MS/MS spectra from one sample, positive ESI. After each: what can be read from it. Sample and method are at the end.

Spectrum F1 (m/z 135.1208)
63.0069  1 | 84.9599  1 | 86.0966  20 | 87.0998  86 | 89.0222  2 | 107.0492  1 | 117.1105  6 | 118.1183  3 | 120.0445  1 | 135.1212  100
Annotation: Composition C6H16NO2+; not identified further. The selected precursor is its M+1 isotope peak. RT = 21 s

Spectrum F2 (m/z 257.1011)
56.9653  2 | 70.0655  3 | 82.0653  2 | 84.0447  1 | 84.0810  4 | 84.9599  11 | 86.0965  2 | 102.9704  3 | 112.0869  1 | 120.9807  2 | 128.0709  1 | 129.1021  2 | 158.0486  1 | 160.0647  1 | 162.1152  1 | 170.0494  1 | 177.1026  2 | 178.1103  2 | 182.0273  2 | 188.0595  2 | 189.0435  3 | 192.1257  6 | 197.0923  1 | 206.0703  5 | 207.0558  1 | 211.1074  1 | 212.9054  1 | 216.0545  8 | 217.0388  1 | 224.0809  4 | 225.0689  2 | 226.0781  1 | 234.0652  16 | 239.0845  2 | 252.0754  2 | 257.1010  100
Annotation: Composition C11H14N4NaO2+; not identified further. Another ion of the same compound would help confirm this. RT = 22 s

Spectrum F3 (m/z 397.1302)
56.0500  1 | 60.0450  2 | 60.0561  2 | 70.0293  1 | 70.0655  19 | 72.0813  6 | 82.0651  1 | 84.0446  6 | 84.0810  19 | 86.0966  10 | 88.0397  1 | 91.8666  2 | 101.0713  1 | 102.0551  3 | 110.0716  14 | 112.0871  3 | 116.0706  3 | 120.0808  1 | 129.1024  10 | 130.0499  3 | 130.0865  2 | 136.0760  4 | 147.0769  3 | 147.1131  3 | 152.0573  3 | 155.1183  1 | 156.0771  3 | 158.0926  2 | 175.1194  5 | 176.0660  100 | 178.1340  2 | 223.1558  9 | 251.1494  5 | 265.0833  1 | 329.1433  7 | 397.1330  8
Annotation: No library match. No confident formula. Fragments with one fitting formula: 129.1024 C6H13N2O+, 110.0716 C5H8N3+, 86.0966 C5H12N+, 84.0810 C5H10N+, 84.0446 C4H6NO+, 72.0813 C4H10N+, 70.0655 C4H8N+. RT = 25 s

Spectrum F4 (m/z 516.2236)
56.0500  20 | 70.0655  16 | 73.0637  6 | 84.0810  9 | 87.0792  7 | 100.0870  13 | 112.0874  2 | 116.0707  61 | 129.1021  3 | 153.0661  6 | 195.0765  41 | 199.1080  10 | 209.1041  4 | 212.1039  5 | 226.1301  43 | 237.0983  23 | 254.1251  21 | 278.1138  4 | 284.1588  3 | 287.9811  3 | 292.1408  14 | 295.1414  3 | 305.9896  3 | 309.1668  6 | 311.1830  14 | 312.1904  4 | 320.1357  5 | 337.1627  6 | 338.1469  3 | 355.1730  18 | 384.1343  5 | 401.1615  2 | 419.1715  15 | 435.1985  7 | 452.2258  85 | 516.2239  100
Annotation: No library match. Tentative formulas, best first: C20H34N7O7S+ 0.38. Fragments with one fitting formula: 153.0661 C7H9N2O2+, 116.0707 C5H10NO2+, 100.0870 C4H10N3+, 84.0810 C5H10N+, 70.0655 C4H8N+, 56.0500 C3H6N+. RT = 25 s

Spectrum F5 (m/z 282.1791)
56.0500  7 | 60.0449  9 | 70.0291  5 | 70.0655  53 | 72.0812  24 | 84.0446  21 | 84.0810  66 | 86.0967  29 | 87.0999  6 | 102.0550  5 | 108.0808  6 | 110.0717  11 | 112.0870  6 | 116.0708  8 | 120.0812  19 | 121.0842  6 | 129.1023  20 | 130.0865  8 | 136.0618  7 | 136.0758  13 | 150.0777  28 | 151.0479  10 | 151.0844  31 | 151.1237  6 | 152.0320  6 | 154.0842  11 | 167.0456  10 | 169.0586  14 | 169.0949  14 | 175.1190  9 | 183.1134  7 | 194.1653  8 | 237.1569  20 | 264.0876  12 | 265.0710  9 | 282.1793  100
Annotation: [M+Na]+ of C12H25N3O3; a weak lead is H-Lys-Leu-OH, CC(C)CC(NC(=O)C(N)CCCCN)C(=O)O or something close to it. Another ion of the same compound would help confirm this. Estimated probability 0.53. RT = 26 s.
Peak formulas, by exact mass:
  m/z 56.0500 C3H6N+
  m/z 60.0449 C2H6NO+
  m/z 70.0291 C3H4NO+
  m/z 70.0655 C4H8N+
  m/z 72.0812 C4H10N+
  m/z 84.0446 C4H6NO+ (C8H19N2NaO2 lost)
  m/z 84.0810 C5H10N+ (C7H15N2NaO3 lost)
  m/z 86.0967 C5H12N+ (C7H13N2NaO3 lost)
  m/z 102.0550 C4H8NO2+ (C8H17N2NaO lost)
  m/z 108.0808 C7H10N+ (C5H15N2NaO3 lost)
  m/z 110.0717 C5H8N3+ (C7H17NaO3 lost)
  m/z 112.0870 C5H10N3+ (C7H15NaO3 lost)
  m/z 116.0708 C5H10NO2+ (C7H15N2NaO lost)
  m/z 120.0812 C8H10N+ (C4H15N2NaO3 lost)
  m/z 129.1023 C6H13N2O+ (C6H12NNaO2 lost)
  m/z 130.0865 C6H12NO2+ (C6H13N2NaO lost)
  m/z 136.0758 C8H10NO+ (C4H15N2NaO2 lost)
  m/z 151.0479 C5H8N2NaO2+ (C7H17NO lost)
  m/z 151.0844 C6H12N2NaO+ (C6H13NO2 lost)
  m/z 151.1237 C9H15N2+ (C3H10NNaO3 lost)
  m/z 152.0320 C5H7NNaO3+ (C7H18N2 lost)
  m/z 154.0842 C6H13NNaO2+ (C6H12N2O lost)
  m/z 169.0586 C5H10N2NaO3+ (C7H15N lost)
  m/z 169.0949 C6H14N2NaO2+ (C6H11NO lost)
  m/z 183.1134 C9H15N2O2+ (C3H10NNaO lost)
  m/z 194.1653 C11H20N3+ (CH5NaO3 lost)
  m/z 237.1569 C11H22N2NaO2+ (CH3NO lost)
  m/z 282.1793 C12H25N3NaO3+ (precursor)

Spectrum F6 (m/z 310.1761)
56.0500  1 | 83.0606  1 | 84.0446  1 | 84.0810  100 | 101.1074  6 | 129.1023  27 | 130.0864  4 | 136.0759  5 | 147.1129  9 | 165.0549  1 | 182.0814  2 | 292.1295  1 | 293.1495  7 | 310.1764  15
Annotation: [M+H]+ of C15H23N3O4; a weak lead is H-Lys-Tyr-OH, NCCCCC(N)C(=O)NC(Cc1ccc(O)cc1)C(=O)O or something close to it. Class: Carboxylic acids and derivatives. Estimated probability 0.58. RT = 27 s.
Ranked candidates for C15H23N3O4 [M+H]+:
  H-Lys-Tyr-OH, NCCCCC(N)C(=O)NC(Cc1ccc(O)cc1)C(=O)O 58%
  tyrosyllysine, NCCCCC(NC(=O)C(N)Cc1ccc(O)cc1)C(=O)O 7%
  other 35%
Peak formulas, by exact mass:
  m/z 84.0810 C5H10N+
  m/z 101.1074 C5H13N2+
  m/z 129.1023 C6H13N2O+ (C9H11NO3 lost)
  m/z 130.0864 C6H12NO2+ (C9H12N2O2 lost)
  m/z 136.0759 C8H10NO+ (C7H14N2O3 lost)
  m/z 147.1129 C6H15N2O2+ (C9H9NO2 lost)
  m/z 293.1495 C15H21N2O4+ (NH3 lost)
  m/z 310.1764 C15H24N3O4+ (precursor)

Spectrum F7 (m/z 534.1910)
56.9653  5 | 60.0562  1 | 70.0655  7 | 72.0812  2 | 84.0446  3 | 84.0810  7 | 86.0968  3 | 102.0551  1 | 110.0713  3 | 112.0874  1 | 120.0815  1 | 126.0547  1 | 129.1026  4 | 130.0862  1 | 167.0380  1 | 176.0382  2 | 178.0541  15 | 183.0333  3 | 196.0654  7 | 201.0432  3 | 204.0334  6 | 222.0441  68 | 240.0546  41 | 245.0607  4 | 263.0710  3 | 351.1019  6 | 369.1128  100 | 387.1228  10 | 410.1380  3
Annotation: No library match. No confident formula. Fragments with one fitting formula: 84.0810 C5H10N+, 70.0655 C4H8N+. RT = 31 s

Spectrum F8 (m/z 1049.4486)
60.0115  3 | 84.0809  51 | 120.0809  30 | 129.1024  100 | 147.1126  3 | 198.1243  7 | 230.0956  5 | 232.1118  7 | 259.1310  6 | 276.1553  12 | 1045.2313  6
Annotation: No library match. No confident formula. Fragments with one fitting formula: 129.1024 C6H13N2O+, 120.0809 C8H10N+, 84.0809 C5H10N+. RT = 31 s

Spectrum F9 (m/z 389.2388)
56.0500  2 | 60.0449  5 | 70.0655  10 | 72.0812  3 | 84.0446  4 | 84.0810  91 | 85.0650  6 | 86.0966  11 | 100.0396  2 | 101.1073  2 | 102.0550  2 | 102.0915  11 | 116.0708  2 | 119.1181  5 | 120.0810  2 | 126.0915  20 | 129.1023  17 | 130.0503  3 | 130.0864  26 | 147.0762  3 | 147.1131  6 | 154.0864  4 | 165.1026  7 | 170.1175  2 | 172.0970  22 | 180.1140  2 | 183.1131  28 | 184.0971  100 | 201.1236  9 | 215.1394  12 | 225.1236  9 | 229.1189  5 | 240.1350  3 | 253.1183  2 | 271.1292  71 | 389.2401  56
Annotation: Tentative composition C17H33N4O6+. Estimated probability 0.67. RT = 32 s.
Ranked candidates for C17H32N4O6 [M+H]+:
  CC(=O)NC(CCCCNC(=O)CCC(=O)N(O)CCCCCN)C(=O)O (in silico) 16%
  other 84%
Peak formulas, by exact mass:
  m/z 60.0449 C2H6NO+
  m/z 70.0655 C4H8N+
  m/z 84.0446 C4H6NO+
  m/z 84.0810 C5H10N+
  m/z 85.0650 C5H9O+
  m/z 86.0966 C5H12N+
  m/z 102.0915 C5H12NO+
  m/z 119.1181 C5H15N2O+
  m/z 126.0915 C7H12NO+
  m/z 129.1023 C6H13N2O+
  m/z 130.0864 C6H12NO2+
  m/z 147.1131 C6H15N2O2+
  m/z 165.1026 C9H13N2O+
  m/z 172.0970 C8H14NO3+
  m/z 183.1131 C9H15N2O2+
  m/z 184.0971 C9H14NO3+
  m/z 201.1236 C9H17N2O3+ (C8H16N2O3 lost)
  m/z 215.1394 C10H19N2O3+ (C7H14N2O3 lost)
  m/z 225.1236 C11H17N2O3+ (C6H16N2O3 lost)
  m/z 229.1189 C10H17N2O4+ (C7H16N2O2 lost)
  m/z 271.1292 C12H19N2O5+ (C5H14N2O lost)
  m/z 389.2401 C17H33N4O6+ (precursor)

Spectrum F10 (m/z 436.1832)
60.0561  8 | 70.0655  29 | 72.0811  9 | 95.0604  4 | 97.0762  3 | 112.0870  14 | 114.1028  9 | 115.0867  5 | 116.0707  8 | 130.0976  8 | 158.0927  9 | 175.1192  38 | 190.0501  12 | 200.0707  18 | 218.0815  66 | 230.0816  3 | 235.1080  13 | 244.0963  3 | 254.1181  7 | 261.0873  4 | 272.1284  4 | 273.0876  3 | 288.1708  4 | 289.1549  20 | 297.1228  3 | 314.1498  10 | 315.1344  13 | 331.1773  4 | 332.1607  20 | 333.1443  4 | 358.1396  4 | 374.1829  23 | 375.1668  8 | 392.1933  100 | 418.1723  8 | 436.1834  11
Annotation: Likely formula C19H25N5O7 ([M+H]+, ion C19H26N5O7+). Estimated probability 0.70. RT = 44 s.
Peak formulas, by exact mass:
  m/z 70.0655 C4H8N+
  m/z 72.0811 C4H10N+
  m/z 112.0870 C5H10N3+
  m/z 114.1028 C5H12N3+
  m/z 115.0867 C5H11N2O+
  m/z 116.0707 C5H10NO2+
  m/z 130.0976 C5H12N3O+
  m/z 158.0927 C6H12N3O2+
  m/z 175.1192 C6H15N4O2+
  m/z 190.0501 C10H8NO3+
  m/z 200.0707 C12H10NO2+
  m/z 218.0815 C12H12NO3+
  m/z 235.1080 C12H15N2O3+
  m/z 254.1181 C16H16NO2+ (C3H10N4O5 lost)
  m/z 288.1708 C16H22N3O2+ (C3H4N2O5 lost)
  m/z 289.1549 C16H21N2O3+ (C3H5N3O4 lost)
  m/z 314.1498 C17H20N3O3+ (C2H6N2O4 lost)
  m/z 315.1344 C17H19N2O4+ (C2H7N3O3 lost)
  m/z 331.1773 C17H23N4O3+ (C2H3NO4 lost)
  m/z 332.1607 C17H22N3O4+ (C2H4N2O3 lost)
  m/z 333.1443 C17H21N2O5+ (C2H5N3O2 lost)
  m/z 358.1396 C18H20N3O5+ (CH6N2O2 lost)
  m/z 374.1829 C18H24N5O4+ (CH2O3 lost)
  m/z 375.1668 C18H23N4O5+ (CH3NO2 lost)
  m/z 392.1933 C18H26N5O5+ (CO2 lost)
  m/z 418.1723 C19H24N5O6+ (H2O lost)
  m/z 436.1834 C19H26N5O7+ (precursor)

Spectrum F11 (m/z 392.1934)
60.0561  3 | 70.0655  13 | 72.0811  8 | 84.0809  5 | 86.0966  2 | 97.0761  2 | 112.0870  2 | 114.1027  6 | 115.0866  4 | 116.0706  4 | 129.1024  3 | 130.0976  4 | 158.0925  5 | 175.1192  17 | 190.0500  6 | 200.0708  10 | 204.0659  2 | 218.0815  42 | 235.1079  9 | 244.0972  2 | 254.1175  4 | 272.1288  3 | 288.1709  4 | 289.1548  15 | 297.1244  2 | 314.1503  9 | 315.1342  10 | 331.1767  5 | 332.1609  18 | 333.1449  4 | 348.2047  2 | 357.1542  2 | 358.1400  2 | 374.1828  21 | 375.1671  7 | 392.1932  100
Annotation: Likely formula C18H25N5O5 ([M+H]+, ion C18H26N5O5+). Class: Carboxylic acids and derivatives. Estimated probability 0.80. RT = 45 s.
Peak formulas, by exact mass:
  m/z 70.0655 C4H8N+
  m/z 72.0811 C4H10N+
  m/z 84.0809 C5H10N+
  m/z 86.0966 C5H12N+
  m/z 97.0761 C5H9N2+
  m/z 112.0870 C5H10N3+
  m/z 114.1027 C5H12N3+
  m/z 115.0866 C5H11N2O+
  m/z 116.0706 C5H10NO2+
  m/z 129.1024 C6H13N2O+
  m/z 130.0976 C5H12N3O+
  m/z 158.0925 C6H12N3O2+
  m/z 175.1192 C6H15N4O2+
  m/z 190.0500 C10H8NO3+
  m/z 200.0708 C12H10NO2+ (C6H16N4O3 lost)
  m/z 204.0659 C11H10NO3+ (C7H16N4O2 lost)
  m/z 218.0815 C12H12NO3+ (C6H14N4O2 lost)
  m/z 235.1079 C12H15N2O3+ (C6H11N3O2 lost)
  m/z 244.0972 C14H14NO3+ (C4H12N4O2 lost)
  m/z 254.1175 C16H16NO2+ (C2H10N4O3 lost)
  m/z 272.1288 C16H18NO3+ (C2H8N4O2 lost)
  m/z 288.1709 C16H22N3O2+ (C2H4N2O3 lost)
  m/z 289.1548 C16H21N2O3+ (C2H5N3O2 lost)
  m/z 297.1244 C17H17N2O3+ (CH9N3O2 lost)
  m/z 314.1503 C17H20N3O3+ (CH6N2O2 lost)
  m/z 315.1342 C17H19N2O4+ (CH7N3O lost)
  m/z 331.1767 C17H23N4O3+ (CH3NO2 lost)
  m/z 332.1609 C17H22N3O4+ (CH4N2O lost)
  m/z 333.1449 C17H21N2O5+ (CH5N3 lost)
  m/z 348.2047 C17H26N5O3+ (CO2 lost)
  m/z 374.1828 C18H24N5O4+ (H2O lost)
  m/z 375.1671 C18H23N4O5+ (NH3 lost)
  m/z 392.1932 C18H26N5O5+ (precursor)

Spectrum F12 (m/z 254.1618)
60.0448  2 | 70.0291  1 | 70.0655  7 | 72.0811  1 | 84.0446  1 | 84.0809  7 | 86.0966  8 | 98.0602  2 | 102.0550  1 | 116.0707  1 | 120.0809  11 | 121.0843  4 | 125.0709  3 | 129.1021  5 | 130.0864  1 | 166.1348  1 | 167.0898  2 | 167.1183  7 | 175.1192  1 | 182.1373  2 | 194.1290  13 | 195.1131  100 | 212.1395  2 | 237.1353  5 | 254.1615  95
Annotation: [M+H]+ of C11H19N5O2; a weak lead is Verpacamide A, NC(N)=NCCCC1NC(=O)C2CCCN2C1=O or something close to it. Class: Carboxylic acids and derivatives. Estimated probability 0.58. RT = 49 s.
Ranked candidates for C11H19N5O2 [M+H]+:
  Verpacamide A, NC(N)=NCCCC1NC(=O)C2CCCN2C1=O 58%
  other 42%
Peak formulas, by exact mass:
  m/z 70.0655 C4H8N+ (C7H12N4O2 lost)
  m/z 84.0809 C5H10N+ (C6H10N4O2 lost)
  m/z 86.0966 C5H12N+ (C6H8N4O2 lost)
  m/z 120.0809 C8H10N+ (C3H10N4O2 lost)
  m/z 129.1021 C6H13N2O+ (C5H7N3O lost)
  m/z 167.1183 C9H15N2O+ (C2H5N3O lost)
  m/z 194.1290 C10H16N3O+ (CH4N2O lost)
  m/z 195.1131 C10H15N2O2+ (CH5N3 lost)
  m/z 237.1353 C11H17N4O2+ (NH3 lost)
  m/z 254.1615 C11H20N5O2+ (precursor)

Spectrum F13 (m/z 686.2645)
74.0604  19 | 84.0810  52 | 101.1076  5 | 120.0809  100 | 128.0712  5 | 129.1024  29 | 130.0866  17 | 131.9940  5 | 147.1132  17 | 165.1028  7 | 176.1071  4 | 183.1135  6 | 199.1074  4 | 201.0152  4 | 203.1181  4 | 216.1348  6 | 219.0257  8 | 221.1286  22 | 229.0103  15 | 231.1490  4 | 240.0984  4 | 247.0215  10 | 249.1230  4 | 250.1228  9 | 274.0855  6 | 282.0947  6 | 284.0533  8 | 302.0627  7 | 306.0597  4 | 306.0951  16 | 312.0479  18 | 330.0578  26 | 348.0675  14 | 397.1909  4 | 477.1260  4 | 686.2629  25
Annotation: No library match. No confident formula. Fragments with one fitting formula: 165.1028 C9H13N2O+, 147.1132 C6H15N2O2+, 130.0866 C6H12NO2+, 129.1024 C6H13N2O+, 128.0712 C6H10NO2+, 120.0809 C8H10N+, 84.0810 C5H10N+, 74.0604 C3H8NO+. RT = 52 s

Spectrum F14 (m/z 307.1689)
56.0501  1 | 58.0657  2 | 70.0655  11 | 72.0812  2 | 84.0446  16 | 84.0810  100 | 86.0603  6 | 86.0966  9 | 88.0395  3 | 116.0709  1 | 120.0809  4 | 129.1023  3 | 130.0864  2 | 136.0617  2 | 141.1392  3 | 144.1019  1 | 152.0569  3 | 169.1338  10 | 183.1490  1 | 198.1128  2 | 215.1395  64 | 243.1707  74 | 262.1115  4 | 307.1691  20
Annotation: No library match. Tentative formulas, best first: C13H27N2O4S+ 0.55. The first would be C13H26N2O4S as [M+H]+. Under C13H27N2O4S+: fragment formulas: 262.1115 C11H20NO4S+, 243.1707 C12H23N2O3+, 215.1395 C10H19N2O3+, 169.1338 C9H17N2O+, 120.0809 C8H10N+, 86.0966 C5H12N+, 86.0603 C4H8NO+, 84.0810 C5H10N+, 84.0446 C4H6NO+, 70.0655 C4H8N+. RT = 53 s

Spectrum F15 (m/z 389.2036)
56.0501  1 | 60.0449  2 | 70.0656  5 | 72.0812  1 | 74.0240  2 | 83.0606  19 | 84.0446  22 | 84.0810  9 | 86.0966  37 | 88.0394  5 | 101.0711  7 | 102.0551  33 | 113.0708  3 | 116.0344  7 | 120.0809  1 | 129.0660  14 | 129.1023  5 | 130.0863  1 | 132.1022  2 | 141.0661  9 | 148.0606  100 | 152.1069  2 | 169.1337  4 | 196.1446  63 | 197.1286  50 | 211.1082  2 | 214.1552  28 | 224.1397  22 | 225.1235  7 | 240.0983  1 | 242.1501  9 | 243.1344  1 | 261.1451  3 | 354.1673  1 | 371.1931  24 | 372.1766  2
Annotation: [M+H]+ of C16H28N4O7; a weak lead is Gln-Leu-Glu, CC(C)CC(NC(=O)C(N)CCC(N)=O)C(=O)NC(CCC(=O)O)C(=O)O or something close to it. Estimated probability 0.52. RT = 53 s.
Ranked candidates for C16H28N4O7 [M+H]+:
  Gln-Leu-Glu, CC(C)CC(NC(=O)C(N)CCC(N)=O)C(=O)NC(CCC(=O)O)C(=O)O 41%
  Gln-Ile-Glu, CCC(C)C(NC(=O)C(N)CCC(N)=O)C(=O)NC(CCC(=O)O)C(=O)O 4%
  other 55%
Peak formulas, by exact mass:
  m/z 70.0656 C4H8N+
  m/z 83.0606 C4H7N2+
  m/z 84.0446 C4H6NO+
  m/z 84.0810 C5H10N+
  m/z 86.0966 C5H12N+
  m/z 88.0394 C3H6NO2+
  m/z 101.0711 C4H9N2O+
  m/z 102.0551 C4H8NO2+
  m/z 116.0344 C4H6NO3+
  m/z 129.0660 C5H9N2O2+
  m/z 129.1023 C6H13N2O+
  m/z 141.0661 C6H9N2O2+
  m/z 148.0606 C5H10NO4+
  m/z 169.1337 C9H17N2O+
  m/z 196.1446 C10H18N3O+ (C6H11NO6 lost)
  m/z 197.1286 C10H17N2O2+ (C6H12N2O5 lost)
  m/z 214.1552 C10H20N3O2+ (C6H9NO5 lost)
  m/z 224.1397 C11H18N3O2+ (C5H11NO5 lost)
  m/z 225.1235 C11H17N2O3+ (C5H12N2O4 lost)
  m/z 242.1501 C11H20N3O3+ (C5H9NO4 lost)
  m/z 371.1931 C16H27N4O6+ (H2O lost)

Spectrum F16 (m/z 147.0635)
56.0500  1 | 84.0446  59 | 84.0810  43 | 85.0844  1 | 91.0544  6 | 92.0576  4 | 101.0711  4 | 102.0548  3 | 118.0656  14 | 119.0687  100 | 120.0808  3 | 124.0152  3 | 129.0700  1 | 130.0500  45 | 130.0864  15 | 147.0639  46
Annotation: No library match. No confident formula. Precursor loses CO to 119.0687. RT = 53 s

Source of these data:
Organism listed for the study: Bacteria
MS platform: Q Exactive
Study design: Cheese-associated bacterial cultures were grown under different levels of iron limitation, with and without added iron, and extracted with methanol to look for siderophores. Cultures of two isolates and a CCA medium series are compared across dilution levels of the medium.
Strain: JB182
Project: Cheese culture extracts 20190516
Tags: cheese, bacteria, siderophore
